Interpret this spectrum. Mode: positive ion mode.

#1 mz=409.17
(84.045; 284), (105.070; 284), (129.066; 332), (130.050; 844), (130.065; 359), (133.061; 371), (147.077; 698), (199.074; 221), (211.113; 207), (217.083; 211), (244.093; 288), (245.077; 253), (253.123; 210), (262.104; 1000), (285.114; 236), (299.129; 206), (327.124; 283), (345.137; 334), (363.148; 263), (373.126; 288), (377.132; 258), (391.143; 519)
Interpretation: By mass alone: 147.077 C5H11N2O3+, 130.065 C9H8N+, 130.050 C5H8NO3+, 129.066 C5H9N2O2+, 105.070 C8H9+, 84.045 C4H6NO+. Commonly read as 130.065 (indole methylene), 84.045 (glutamate or glutamine fragment), though other structures fit. Elutes at 4.2 min.

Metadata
Source given for the study: environmental samples
Acquired on: Q Exactive
Sample: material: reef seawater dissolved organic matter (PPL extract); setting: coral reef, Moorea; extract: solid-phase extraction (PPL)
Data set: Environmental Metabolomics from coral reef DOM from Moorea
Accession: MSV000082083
